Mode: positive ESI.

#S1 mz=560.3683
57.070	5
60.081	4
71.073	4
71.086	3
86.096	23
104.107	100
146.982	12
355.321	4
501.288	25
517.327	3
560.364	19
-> Tentatively the lipid LPC 19:0 (C27H56NO7P, [M+Na]+). tR 3.3 min.
Fragment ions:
  560.364 C27H56NNaO7P+ (precursor)
  355.321 C22H43O3+
  146.982 C2H5NaO4P+
  104.107 C5H14NO+
  86.096 C5H12N+
  60.081 C3H10N+
  57.070 C4H9+

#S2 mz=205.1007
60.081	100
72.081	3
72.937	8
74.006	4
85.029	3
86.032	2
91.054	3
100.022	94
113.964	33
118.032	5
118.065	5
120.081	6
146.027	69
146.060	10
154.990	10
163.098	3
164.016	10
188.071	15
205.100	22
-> Ion formula probably C8H17N2O2S+. Likely class: Carboxylic acids and derivatives. tR 3.7 min.
Possible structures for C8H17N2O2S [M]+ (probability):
  C[N+](C)(C)CC1NC(C(=O)O)CS1 (in silico) 17%
  none of these 83%
Fragment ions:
  205.100 C8H17N2O2S+ (precursor)
  146.027 C5H8NO2S+
  120.081 C8H10N+
  118.065 C8H8N+
  118.032 C4H8NOS+
  100.022 C4H6NS+
  60.081 C3H10N+

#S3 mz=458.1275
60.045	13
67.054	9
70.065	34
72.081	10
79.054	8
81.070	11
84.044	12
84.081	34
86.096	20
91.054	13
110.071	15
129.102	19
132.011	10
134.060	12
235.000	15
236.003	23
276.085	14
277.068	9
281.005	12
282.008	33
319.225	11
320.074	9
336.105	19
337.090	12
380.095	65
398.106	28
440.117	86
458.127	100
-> Ion C17H25NNaO12+, likely [M+Na]+ of C17H25NO12; structure open. Another ion of the same compound would help confirm this. tR 2.7 min.
Fragment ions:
  458.127 C17H25NNaO12+ (precursor)
  440.117 C17H23NNaO11+
  398.106 C15H21NNaO10+
  380.095 C15H19NNaO9+
  337.090 C14H18NaO8+
  336.105 C14H19NNaO7+
  320.074 C13H15NNaO7+
  282.008 C5H9NNaO11+
  277.068 C12H14NaO6+
  276.085 C12H15NNaO5+
  236.003 C6H6NO9+
  134.060 C8H8NO+
  91.054 C7H7+
  86.096 C5H12N+
  84.081 C5H10N+
  84.044 C4H6NO+
  81.070 C6H9+
  79.054 C6H7+
  72.081 C4H10N+
  70.065 C4H8N+
  67.054 C5H7+
  60.045 C2H6NO+

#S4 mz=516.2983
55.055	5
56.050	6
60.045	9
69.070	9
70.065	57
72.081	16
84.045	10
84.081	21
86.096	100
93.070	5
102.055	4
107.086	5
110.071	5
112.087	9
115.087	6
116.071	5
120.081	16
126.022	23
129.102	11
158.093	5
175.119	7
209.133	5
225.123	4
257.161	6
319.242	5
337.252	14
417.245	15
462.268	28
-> Tentatively taurohyocholic acid, CC(CCC(=O)NCCS(=O)(=O)O)C1CCC2C3C(O)C(O)C4CC(O)CCC4(C)C3CCC12C or a related isomer (C26H45NO7S, [M+H]+). Likely class: Steroids and steroid derivatives. tR 2.7 min.
Possible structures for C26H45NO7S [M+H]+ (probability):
  CC(CCC(=O)NCCS(=O)(=O)O)C1CCC2C3(O)CCC4CC(O)CCC4(C)C3CC(O)C12C 8%
  taurohyocholic acid, CC(CCC(=O)NCCS(=O)(=O)O)C1CCC2C3C(O)C(O)C4CC(O)CCC4(C)C3CCC12C 3%
  none of these 89%
Fragment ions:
  462.268 C26H40NO4S+
  417.245 C25H37O3S+
  337.252 C24H33O+
  319.242 C24H31+
  209.133 C16H17+
  126.022 C2H8NO3S+
  120.081 C8H10N+
  116.071 C5H10NO2+
  107.086 C8H11+
  102.055 C4H8NO2+
  93.070 C7H9+
  86.096 C5H12N+
  84.081 C5H10N+
  84.045 C4H6NO+
  72.081 C4H10N+
  70.065 C4H8N+
  69.070 C5H9+
  60.045 C2H6NO+
  56.050 C3H6N+
  55.055 C4H7+

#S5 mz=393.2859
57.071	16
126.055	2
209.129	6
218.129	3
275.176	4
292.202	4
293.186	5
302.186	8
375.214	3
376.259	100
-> [M+NH4]+ of C21H33N3O3; best candidate, uncertain: CC(C)(C)C(=O)Nc1cc(NC(=O)C(C)(C)C)cc(NC(=O)C(C)(C)C)c1. Likely class: Benzene and substituted derivatives. tR 2.8 min.
Possible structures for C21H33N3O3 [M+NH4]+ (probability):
  CC(C)(C)C(=O)Nc1cc(NC(=O)C(C)(C)C)cc(NC(=O)C(C)(C)C)c1 60%
  none of these 40%
Fragment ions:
  376.259 C21H34N3O3+
  293.186 C16H25N2O3+
  292.202 C16H26N3O2+
  209.129 C11H17N2O2+
  57.071 C4H9+

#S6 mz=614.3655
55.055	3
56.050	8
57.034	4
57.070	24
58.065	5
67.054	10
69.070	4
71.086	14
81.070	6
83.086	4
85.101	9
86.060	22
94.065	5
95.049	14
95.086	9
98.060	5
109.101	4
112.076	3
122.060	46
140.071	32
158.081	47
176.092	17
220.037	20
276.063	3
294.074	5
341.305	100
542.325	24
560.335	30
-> Candidate ion formulas, none certain: C30H52N3O10+ 0.36. Mass differences fit 3 H2O to 560.335. Low-mass fragments fit 158.081 C7H12NO3+, 140.071 C7H10NO2+, 122.060 C7H8NO+, 95.086 C7H11+, 95.049 C6H7O+, 86.060 C4H8NO+, 85.101 C6H13+, 81.070 C6H9+, 71.086 C5H11+, 67.054 C5H7+, 58.065 C3H8N+, 57.070 C4H9+, 56.050 C3H6N+. tR 3.0 min.

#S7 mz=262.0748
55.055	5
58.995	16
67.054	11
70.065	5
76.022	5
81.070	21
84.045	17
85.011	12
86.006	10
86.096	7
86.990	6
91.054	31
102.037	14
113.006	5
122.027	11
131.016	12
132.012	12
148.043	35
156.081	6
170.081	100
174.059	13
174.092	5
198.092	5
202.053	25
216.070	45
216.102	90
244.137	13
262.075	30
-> The ion is C10H16NO5S+. Likely class: Carboxylic acids and derivatives. This scan alone may not settle the call. tR 2.5 min.
Fragment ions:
  262.075 C10H16NO5S+ (precursor)
  216.070 C9H14NO3S+
  202.053 C8H12NO3S+
  174.059 C7H12NO2S+
  170.081 C8H12NO3+
  148.043 C5H10NO2S+
  132.012 C4H6NO2S+
  131.016 C5H7O2S+
  122.027 C3H8NO2S+
  113.006 C5H5OS+
  102.037 C4H8NS+
  91.054 C7H7+
  86.990 C3H3OS+
  86.096 C5H12N+
  86.006 C3H4NS+
  85.011 C4H5S+
  84.045 C4H6NO+
  81.070 C6H9+
  76.022 C2H6NS+
  70.065 C4H8N+
  67.054 C5H7+
  58.995 C2H3S+
  55.055 C4H7+

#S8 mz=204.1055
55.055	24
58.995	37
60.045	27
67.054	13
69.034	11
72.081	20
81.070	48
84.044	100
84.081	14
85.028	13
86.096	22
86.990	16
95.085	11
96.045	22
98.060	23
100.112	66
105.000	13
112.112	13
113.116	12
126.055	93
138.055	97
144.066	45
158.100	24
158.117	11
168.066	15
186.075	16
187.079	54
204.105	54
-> [M+H]+ of C9H17NO2S; best candidate, uncertain: 2-pentyl-1,3-thiazolidine-4-carboxylic acid, CCCCCC1NC(C(=O)O)CS1. tR 2.6 min.
Possible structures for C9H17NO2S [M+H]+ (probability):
  2-pentyl-1,3-thiazolidine-4-carboxylic acid, CCCCCC1NC(C(=O)O)CS1 56%
  2-pentan-2-yl-1,3-thiazolidine-4-carboxylic acid, CCCC(C)C1NC(C(=O)O)CS1 7%
  none of these 37%
Fragment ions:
  204.105 C9H18NO2S+ (precursor)
  187.079 C9H15O2S+
  158.117 C8H16NO2+
  158.100 C8H16NS+
  126.055 C6H8NO2+
  112.112 C7H14N+
  105.000 C3H5O2S+
  100.112 C6H14N+
  98.060 C5H8NO+
  96.045 C5H6NO+
  95.085 C7H11+
  86.990 C3H3OS+
  86.096 C5H12N+
  85.028 C4H5O2+
  84.081 C5H10N+
  84.044 C4H6NO+
  81.070 C6H9+
  72.081 C4H10N+
  69.034 C4H5O+
  67.054 C5H7+
  60.045 C2H6NO+
  58.995 C2H3S+
  55.055 C4H7+

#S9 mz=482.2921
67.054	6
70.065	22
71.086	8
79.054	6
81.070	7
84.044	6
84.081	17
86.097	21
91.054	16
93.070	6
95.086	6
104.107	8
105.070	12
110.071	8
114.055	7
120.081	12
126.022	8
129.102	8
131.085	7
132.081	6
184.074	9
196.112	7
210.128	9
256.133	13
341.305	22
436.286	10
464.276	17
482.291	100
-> Mass differences fit CH2O2 to 436.286. Low-mass fragments fit 132.081 C9H10N+, 131.085 C10H11+, 129.102 C6H13N2O+, 120.081 C8H10N+, 114.055 C5H8NO2+, 110.071 C5H8N3+, 105.070 C8H9+, 104.107 C5H14NO+, 95.086 C7H11+, 93.070 C7H9+, 91.054 C7H7+, 86.097 C5H12N+, 84.081 C5H10N+, 84.044 C4H6NO+, 81.070 C6H9+, 79.054 C6H7+, 71.086 C5H11+, 70.065 C4H8N+, 67.054 C5H7+. Commonly read as 120.081 (phenylalanine immonium), 110.071 (histidine immonium), 104.107 (choline), though other structures fit. tR 2.6 min.

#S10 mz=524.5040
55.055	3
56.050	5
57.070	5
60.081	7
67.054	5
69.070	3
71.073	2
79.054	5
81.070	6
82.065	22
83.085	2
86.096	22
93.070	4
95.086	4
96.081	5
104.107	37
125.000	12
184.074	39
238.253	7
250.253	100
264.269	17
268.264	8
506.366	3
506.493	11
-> Mass differences fit H2O to 506.493. Low-mass fragments fit 104.107 C5H14NO+, 86.096 C5H12N+, 82.065 C5H8N+, 81.070 C6H9+, 60.081 C3H10N+, 56.050 C3H6N+. Commonly read as 104.107 (choline), though other structures fit. tR 3.9 min.

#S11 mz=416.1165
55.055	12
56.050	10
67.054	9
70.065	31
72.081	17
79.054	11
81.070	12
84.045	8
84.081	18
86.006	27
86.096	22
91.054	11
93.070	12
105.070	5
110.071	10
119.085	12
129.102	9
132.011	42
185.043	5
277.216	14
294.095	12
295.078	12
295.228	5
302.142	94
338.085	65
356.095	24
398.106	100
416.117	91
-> Ion C15H23NNaO11+, likely [M+Na]+ of C15H23NO11; structure open. tR 2.6 min.
Possible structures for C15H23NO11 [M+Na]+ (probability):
  CC(=O)NC1C(O)CC(O)(C(=O)O)OC1C(OC(C)=O)C(O)COC(C)=O 11%
  CC(=O)NC1C(O)CC(O)(C(=O)O)OC1C(O)C(COC(C)=O)OC(C)=O 8%
  CC(=O)NC(C(O)CC(=O)C(=O)O)C(O)C(OC(C)=O)C(O)COC(C)=O 7%
  none of these 74%
Fragment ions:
  416.117 C15H23NNaO11+ (precursor)
  398.106 C15H21NNaO10+
  356.095 C13H19NNaO9+
  338.085 C13H17NNaO8+
  295.078 C12H16NaO7+
  294.095 C12H17NNaO6+
  185.043 C6H10NaO5+
  119.085 C9H11+
  105.070 C8H9+
  93.070 C7H9+
  91.054 C7H7+
  86.096 C5H12N+
  84.081 C5H10N+
  84.045 C4H6NO+
  81.070 C6H9+
  79.054 C6H7+
  72.081 C4H10N+
  70.065 C4H8N+
  67.054 C5H7+
  56.050 C3H6N+
  55.055 C4H7+

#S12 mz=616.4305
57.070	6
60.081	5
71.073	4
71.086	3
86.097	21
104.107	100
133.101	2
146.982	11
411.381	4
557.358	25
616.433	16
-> Ion C31H64NNaO7P+, likely [M+Na]+ of C31H64NO7P; structure open. Likely class: Glycerophospholipids. tR 3.4 min.
Fragment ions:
  616.433 C31H64NNaO7P+ (precursor)
  557.358 C28H55NaO7P+
  146.982 C2H5NaO4P+
  104.107 C5H14NO+
  86.097 C5H12N+
  60.081 C3H10N+
  57.070 C4H9+

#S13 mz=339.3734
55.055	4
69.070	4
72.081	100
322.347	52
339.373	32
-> Tentatively N'-[(Z)-octadec-9-enyl]butane-1,4-diamine, CCCCCCCCC=CCCCCCCCCNCCCCN or a related isomer (C22H46N2, [M+H]+). Likely class: Organonitrogen compounds. tR 2.8 min.
Possible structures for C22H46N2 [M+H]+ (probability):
  N'-[(Z)-octadec-9-enyl]butane-1,4-diamine, CCCCCCCCC=CCCCCCCCCNCCCCN 69%
  none of these 31%
Fragment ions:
  339.373 C22H47N2+ (precursor)
  322.347 C22H44N+
  72.081 C4H10N+

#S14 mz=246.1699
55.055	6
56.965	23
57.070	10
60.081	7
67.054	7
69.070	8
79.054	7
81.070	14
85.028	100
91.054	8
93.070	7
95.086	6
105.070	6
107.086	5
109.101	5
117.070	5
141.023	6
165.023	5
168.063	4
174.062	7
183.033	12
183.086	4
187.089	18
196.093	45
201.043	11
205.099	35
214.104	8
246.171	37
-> The ion is C12H24NO4+. tR 2.5 min.

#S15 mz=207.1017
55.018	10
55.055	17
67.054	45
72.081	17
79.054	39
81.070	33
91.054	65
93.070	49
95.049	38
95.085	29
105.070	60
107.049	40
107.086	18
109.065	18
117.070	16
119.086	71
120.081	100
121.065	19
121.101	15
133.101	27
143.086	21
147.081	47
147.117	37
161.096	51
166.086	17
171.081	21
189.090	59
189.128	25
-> Mass differences fit H2O to 189.090, CH2O2 to 161.096, C2H4O2 to 147.081, C2H2O3 to 133.101. Low-mass fragments fit 147.117 C11H15+, 143.086 C11H11+, 133.101 C10H13+, 121.101 C9H13+, 121.065 C8H9O+, 119.086 C9H11+, 117.070 C9H9+, 109.065 C7H9O+, 107.086 C8H11+, 107.049 C7H7O+, 105.070 C8H9+, 95.085 C7H11+, 95.049 C6H7O+, 93.070 C7H9+, 91.054 C7H7+, 81.070 C6H9+, 79.054 C6H7+, 72.081 C4H10N+, 67.054 C5H7+, 55.055 C4H7+, 55.018 C3H3O+. Commonly read as 91.054 (benzyl or tropylium), though other structures fit. tR 2.6 min.

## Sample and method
Species: Mus musculus
Mass spectrometer: Q Exactive
Preparation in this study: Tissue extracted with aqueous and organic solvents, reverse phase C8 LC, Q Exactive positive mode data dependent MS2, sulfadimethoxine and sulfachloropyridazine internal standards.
Health: healthy
Distance from anus: 15 cm
Material: small intestine tissue
Method: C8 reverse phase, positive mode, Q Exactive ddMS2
Setting: ileum
Treatment: uninfected control
Time: 89 days post infection
Dataset: Mice GIMap Small-Intestine Positive
Repository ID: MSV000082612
